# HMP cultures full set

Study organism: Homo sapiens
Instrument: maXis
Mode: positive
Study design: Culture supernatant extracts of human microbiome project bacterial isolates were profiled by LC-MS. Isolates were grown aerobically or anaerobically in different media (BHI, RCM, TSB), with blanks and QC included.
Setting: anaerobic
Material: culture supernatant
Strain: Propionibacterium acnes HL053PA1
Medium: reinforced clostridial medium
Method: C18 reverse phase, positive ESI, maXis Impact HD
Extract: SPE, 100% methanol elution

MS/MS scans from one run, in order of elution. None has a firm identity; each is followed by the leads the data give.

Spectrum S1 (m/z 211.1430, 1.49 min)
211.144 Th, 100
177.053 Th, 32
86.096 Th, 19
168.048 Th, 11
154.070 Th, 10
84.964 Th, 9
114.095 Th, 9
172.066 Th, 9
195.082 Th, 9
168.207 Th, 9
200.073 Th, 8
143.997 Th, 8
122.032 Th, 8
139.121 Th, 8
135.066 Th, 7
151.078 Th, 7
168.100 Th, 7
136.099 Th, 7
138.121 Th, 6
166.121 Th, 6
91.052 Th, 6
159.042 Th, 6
Ion formula C11H19N2O2+; adduct and structure open. This scan alone may not settle the call.

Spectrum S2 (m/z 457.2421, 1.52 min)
261.120 Th, 100 = C9H17N4O5+
197.127 Th, 47 = C10H17N2O2+
136.073 Th, 27
262.124 Th, 14
107.048 Th, 8
198.135 Th, 7
233.127 Th, 5 = C13H17N2O2+
155.074 Th, 4
154.073 Th, 4
[M+H]+ of C24H32N4O5; a weak lead is Mabetailiamide, CC(C)C1NC(=O)C2CCCN2C(=O)C(Cc2ccc(O)cc2)NC(=O)C2CCCN2C1=O or something close to it. Class: Carboxylic acids and derivatives.
Ranked candidates for C24H32N4O5 [M+H]+: Mabetailiamide, CC(C)C1NC(=O)C2CCCN2C(=O)C(Cc2ccc(O)cc2)NC(=O)C2CCCN2C1=O, p=0.57 | none of these, p=0.43

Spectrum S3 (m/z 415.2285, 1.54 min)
219.107 Th, 100
220.112 Th, 28
239.118 Th, 19
310.208 Th, 17 = C14H29N3NaO3+
413.218 Th, 16
143.117 Th, 16 = C7H15N2O+
84.080 Th, 15 = C5H10N+
218.101 Th, 14
233.073 Th, 14
256.154 Th, 14 = C13H22NO4+
119.048 Th, 13 = C8H7O+
218.074 Th, 13
361.202 Th, 12
102.047 Th, 12 = C8H6+•
244.131 Th, 12
260.141 Th, 11
317.162 Th, 11
284.133 Th, 11
87.098 Th, 11
143.090 Th, 11
169.101 Th, 11 = C13H13+
170.044 Th, 10 = C7H8NO4+
Tentative composition C20H32N4NaO4+. This ion alone may not settle the call.
